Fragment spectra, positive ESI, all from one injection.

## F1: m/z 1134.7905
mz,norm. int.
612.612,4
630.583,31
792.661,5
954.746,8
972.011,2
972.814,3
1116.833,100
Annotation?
Best ion formula, uncertain: C60H112NO18+. A better scan would help confirm this. Some main peaks are unassigned, so the spectrum may be mixed. Eluted at 22.9 min.

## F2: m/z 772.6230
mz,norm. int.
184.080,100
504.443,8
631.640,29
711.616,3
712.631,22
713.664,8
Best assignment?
Best ion formula, uncertain: C44H87NO7P+. A better scan would help confirm this. Eluted at 22.9 min.

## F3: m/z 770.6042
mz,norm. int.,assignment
146.982,25,C2H5NaO4P+
565.557,38,C37H73O3+
587.539,11,C37H72NaO3+
711.532,100,C39H77NaO7P+
770.606,27,precursor
Identity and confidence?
Likely formula C42H86NO7P ([M+Na]+, ion C42H86NNaO7P+). Likely class: Glycerophospholipids. (p = 0.87). Eluted at 23.0 min.

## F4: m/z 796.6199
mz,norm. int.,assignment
146.983,59,C2H5NaO4P+
591.574,47,C39H75O3+
613.556,23,
736.540,3,
737.549,100,C41H79NaO7P+
796.621,13,precursor
Identity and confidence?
Best ion formula, uncertain: C44H88NNaO7P+. Likely class: Glycerophospholipids. (p = 0.80). Eluted at 23.0 min.

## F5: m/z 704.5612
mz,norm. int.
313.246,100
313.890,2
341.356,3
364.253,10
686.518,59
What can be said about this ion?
Best ion formula, uncertain: C39H79NO7P+. A better scan would help confirm this. Some main peaks are unassigned, so the spectrum may be mixed. Eluted at 23.1 min.

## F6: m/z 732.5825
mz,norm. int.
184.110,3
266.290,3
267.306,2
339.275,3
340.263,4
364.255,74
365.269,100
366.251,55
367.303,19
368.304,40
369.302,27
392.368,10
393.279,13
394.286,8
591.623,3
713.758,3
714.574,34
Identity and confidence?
Best ion formula, uncertain: C41H81NO7P+. The selected precursor is its M+2 isotope peak. (p = 0.57). Eluted at 23.1 min.

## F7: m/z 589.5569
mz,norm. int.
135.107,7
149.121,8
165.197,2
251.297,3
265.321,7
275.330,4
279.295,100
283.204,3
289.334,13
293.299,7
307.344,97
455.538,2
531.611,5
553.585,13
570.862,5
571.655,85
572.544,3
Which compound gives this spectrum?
Best ion formula, uncertain: C39H73O3+. A better scan would help confirm this. Some main peaks are unassigned, so the spectrum may be mixed. Eluted at 23.1 min.

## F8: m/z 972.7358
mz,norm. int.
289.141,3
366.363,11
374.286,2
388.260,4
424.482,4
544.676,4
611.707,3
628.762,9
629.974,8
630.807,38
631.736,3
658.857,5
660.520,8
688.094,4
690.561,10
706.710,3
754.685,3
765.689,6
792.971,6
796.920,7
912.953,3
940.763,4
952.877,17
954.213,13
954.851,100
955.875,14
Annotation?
Best ion formula, uncertain: C54H102NO13+. A better scan would help confirm this. Some main peaks are unassigned, so the spectrum may be mixed. Eluted at 23.2 min.

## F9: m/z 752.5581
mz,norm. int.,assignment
93.070,4,
95.086,10,C7H11+
97.065,8,C6H9O+
97.101,9,C7H13+
107.086,4,C8H11+
109.102,8,C8H13+
111.117,5,C8H15+
120.967,60,
121.102,10,C9H13+
123.117,4,
135.117,9,C10H15+
145.998,14,C2H6NNaO3P+
149.133,5,C11H17+
164.009,100,C2H8NNaO4P+
176.993,4,
247.243,4,C18H31+
250.254,6,C17H32N+
264.269,2,
265.254,7,C18H33O+
279.269,6,C19H35O+
289.290,4,C21H37+
307.301,38,C21H39O+
339.291,2,
414.276,7,C20H42NNaO4P+
427.261,2,
441.239,27,C21H39NaO6P+
445.270,7,C21H43NaO6P+
459.250,2,
469.271,4,
589.557,32,C39H73O3+
611.539,26,C39H72NaO3+
629.550,6,C39H74NaO4+
709.517,97,C39H75NaO7P+
752.558,14,precursor
What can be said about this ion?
Likely formula C41H80NO7P ([M+Na]+, ion C41H80NNaO7P+). Likely class: Glycerophospholipids. A better scan would help confirm this. (p = 0.80). Eluted at 23.2 min.

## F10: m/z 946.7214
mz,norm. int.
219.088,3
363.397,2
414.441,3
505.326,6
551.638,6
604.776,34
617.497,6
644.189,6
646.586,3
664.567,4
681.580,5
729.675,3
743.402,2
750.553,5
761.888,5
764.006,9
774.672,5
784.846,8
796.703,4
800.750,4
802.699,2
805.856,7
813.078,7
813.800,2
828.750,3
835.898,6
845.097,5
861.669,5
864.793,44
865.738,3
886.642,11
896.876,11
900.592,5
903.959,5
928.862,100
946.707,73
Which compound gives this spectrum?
Best ion formula, uncertain: C52H100NO13+. A better scan would help confirm this. Some main peaks are unassigned, so the spectrum may be mixed. Eluted at 23.3 min.

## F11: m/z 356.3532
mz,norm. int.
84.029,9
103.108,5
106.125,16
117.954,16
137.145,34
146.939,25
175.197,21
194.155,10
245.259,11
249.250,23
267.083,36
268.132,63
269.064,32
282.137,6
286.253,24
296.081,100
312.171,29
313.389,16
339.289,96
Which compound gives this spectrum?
The ion is C22H46NO2+. Some main peaks are unassigned, so the spectrum may be mixed. Eluted at 23.3 min.

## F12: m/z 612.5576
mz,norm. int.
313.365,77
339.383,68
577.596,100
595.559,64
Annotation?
The ion is C37H74NO5+. A better scan would help confirm this. Some main peaks are unassigned, so the spectrum may be mixed. Eluted at 23.4 min.

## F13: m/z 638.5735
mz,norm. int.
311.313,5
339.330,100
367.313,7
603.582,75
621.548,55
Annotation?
The ion is C39H76NO5+. A better scan would help confirm this. Some main peaks are unassigned, so the spectrum may be mixed. Eluted at 23.5 min.

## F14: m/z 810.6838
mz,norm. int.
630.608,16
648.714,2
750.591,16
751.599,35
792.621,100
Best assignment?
Best ion formula, uncertain: C48H92NO8+. A better scan would help confirm this. Some main peaks are unassigned, so the spectrum may be mixed. Eluted at 23.6 min.

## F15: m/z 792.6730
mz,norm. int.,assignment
252.270,12,C17H34N+
264.270,100,C18H34N+
265.273,5,
282.280,13,C18H36NO+
612.610,3,
614.626,4,C42H80NO+
630.621,3,
What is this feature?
Probably HexCer 42:2;O2, C48H91NO8, as [M+H-H2O]+. (p = 0.82). Eluted at 23.6 min.

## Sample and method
Species: Homo sapiens
Mass spectrometer: LTQ Orbitrap Velos
Sample: treatment: GFP plasmid; time: 48 h; material: cells; strain: HEK293T
Data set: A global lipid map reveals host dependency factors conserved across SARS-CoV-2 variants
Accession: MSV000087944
